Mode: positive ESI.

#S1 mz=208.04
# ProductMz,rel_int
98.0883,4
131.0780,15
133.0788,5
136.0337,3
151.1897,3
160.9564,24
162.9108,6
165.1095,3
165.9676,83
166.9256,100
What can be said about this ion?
Likely inorganic or metal-containing ion. It comes off at 1364 s.

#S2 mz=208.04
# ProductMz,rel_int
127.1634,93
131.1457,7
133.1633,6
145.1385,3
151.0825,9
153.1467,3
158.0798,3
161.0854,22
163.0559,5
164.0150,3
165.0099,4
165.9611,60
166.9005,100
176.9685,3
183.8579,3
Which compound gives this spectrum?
Likely inorganic or metal-containing ion. A better scan would help confirm this. It comes off at 1366 s.

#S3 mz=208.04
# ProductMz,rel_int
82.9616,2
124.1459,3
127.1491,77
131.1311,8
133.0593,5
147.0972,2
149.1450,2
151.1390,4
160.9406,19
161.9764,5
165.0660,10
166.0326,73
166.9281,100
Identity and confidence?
Likely inorganic or metal-containing ion. A better scan would help confirm this. It comes off at 1380 s.

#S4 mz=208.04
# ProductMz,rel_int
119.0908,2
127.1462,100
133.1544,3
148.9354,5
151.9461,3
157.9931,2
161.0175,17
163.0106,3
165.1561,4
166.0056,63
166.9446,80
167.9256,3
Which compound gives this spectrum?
Likely inorganic or metal-containing ion. A better scan would help confirm this. It comes off at 1387 s.

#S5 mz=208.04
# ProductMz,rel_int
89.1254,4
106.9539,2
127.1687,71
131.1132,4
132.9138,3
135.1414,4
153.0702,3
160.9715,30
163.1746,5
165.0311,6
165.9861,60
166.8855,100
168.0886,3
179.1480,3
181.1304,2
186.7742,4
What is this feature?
Likely inorganic or metal-containing ion. A better scan would help confirm this. It comes off at 1371 s.

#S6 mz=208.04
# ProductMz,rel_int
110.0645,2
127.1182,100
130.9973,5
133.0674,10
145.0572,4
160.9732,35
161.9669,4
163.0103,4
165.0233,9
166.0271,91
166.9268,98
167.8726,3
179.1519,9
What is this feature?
Likely inorganic or metal-containing ion. A better scan would help confirm this. It comes off at 1372 s.

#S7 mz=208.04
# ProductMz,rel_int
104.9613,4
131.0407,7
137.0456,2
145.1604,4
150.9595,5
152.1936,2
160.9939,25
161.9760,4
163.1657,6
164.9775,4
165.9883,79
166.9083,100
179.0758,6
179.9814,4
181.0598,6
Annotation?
Likely inorganic or metal-containing ion. A better scan would help confirm this. It comes off at 1363 s.

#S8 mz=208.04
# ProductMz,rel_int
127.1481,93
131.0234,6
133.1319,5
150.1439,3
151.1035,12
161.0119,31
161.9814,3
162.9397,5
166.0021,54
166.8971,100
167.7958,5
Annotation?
Likely inorganic or metal-containing ion. A better scan would help confirm this. It comes off at 1370 s.

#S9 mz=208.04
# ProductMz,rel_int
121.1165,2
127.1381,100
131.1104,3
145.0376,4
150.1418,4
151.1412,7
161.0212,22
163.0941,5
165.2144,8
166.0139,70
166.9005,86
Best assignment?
Likely inorganic or metal-containing ion. A better scan would help confirm this. It comes off at 1367 s.

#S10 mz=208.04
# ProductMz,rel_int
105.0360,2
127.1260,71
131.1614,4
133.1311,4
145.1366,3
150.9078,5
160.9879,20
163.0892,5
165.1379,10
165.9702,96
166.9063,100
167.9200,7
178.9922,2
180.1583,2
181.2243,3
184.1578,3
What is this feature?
Likely inorganic or metal-containing ion. A better scan would help confirm this. It comes off at 1376 s.

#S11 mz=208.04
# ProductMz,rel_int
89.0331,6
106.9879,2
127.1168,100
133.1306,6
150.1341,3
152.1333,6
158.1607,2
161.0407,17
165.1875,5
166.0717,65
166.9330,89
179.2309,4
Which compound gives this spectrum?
Likely inorganic or metal-containing ion. A better scan would help confirm this. It comes off at 1365 s.

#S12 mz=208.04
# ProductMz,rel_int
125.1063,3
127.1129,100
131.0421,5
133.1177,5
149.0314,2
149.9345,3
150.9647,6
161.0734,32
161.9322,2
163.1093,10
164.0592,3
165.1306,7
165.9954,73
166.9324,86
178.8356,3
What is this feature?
Likely inorganic or metal-containing ion. A better scan would help confirm this. It comes off at 1384 s.

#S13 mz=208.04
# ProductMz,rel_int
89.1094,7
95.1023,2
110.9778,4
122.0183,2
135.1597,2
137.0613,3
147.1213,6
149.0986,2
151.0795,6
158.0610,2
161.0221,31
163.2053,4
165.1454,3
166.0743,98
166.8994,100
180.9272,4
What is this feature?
Likely inorganic or metal-containing ion. A better scan would help confirm this. It comes off at 1388 s.

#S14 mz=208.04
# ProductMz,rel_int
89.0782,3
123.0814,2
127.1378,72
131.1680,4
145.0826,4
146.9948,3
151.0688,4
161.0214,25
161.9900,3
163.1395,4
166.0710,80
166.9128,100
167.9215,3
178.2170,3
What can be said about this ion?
Likely inorganic or metal-containing ion. A better scan would help confirm this. It comes off at 1369 s.

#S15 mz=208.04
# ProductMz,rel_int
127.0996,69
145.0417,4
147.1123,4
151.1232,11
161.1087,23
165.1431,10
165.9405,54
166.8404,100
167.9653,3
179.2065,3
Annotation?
Likely inorganic or metal-containing ion. A better scan would help confirm this. It comes off at 1377 s.

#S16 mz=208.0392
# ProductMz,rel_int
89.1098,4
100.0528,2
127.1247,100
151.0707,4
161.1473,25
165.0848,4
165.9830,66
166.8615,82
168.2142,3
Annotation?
Likely inorganic or metal-containing ion. It comes off at 1389 s.

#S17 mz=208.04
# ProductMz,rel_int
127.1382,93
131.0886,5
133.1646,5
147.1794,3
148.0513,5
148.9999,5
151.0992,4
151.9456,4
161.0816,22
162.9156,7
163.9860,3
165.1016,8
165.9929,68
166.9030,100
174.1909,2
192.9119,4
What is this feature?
Likely inorganic or metal-containing ion. A better scan would help confirm this. It comes off at 1375 s.

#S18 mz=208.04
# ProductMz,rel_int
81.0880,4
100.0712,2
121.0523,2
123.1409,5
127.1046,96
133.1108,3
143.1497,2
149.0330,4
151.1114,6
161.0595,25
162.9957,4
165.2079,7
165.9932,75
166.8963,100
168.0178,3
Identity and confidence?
Likely inorganic or metal-containing ion. A better scan would help confirm this. It comes off at 1374 s.

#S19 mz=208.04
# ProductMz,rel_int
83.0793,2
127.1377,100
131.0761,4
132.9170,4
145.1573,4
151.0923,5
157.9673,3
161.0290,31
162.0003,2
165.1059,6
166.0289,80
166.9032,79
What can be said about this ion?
Likely inorganic or metal-containing ion. A better scan would help confirm this. It comes off at 1378 s.

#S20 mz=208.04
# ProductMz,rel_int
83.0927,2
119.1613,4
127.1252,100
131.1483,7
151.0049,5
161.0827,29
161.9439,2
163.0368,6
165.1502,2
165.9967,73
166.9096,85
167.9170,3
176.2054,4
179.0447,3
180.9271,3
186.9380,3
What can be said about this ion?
Likely inorganic or metal-containing ion. A better scan would help confirm this. It comes off at 1386 s.

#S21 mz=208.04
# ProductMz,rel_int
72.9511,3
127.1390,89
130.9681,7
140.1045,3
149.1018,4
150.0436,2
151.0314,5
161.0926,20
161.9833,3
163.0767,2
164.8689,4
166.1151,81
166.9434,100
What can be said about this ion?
Likely inorganic or metal-containing ion. A better scan would help confirm this. It comes off at 1383 s.

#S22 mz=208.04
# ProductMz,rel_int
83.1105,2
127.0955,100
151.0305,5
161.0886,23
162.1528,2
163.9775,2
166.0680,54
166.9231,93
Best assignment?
Likely inorganic or metal-containing ion. A better scan would help confirm this. It comes off at 1382 s.

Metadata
Species: Thalassiosira pseudonana
Mass spectrometer: Thermo Scientific LTQ FT Ultra
Preparation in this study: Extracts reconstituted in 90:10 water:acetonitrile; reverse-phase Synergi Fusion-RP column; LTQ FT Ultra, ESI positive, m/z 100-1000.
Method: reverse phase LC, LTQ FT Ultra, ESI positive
Extract: 90:10 water:acetonitrile
Title: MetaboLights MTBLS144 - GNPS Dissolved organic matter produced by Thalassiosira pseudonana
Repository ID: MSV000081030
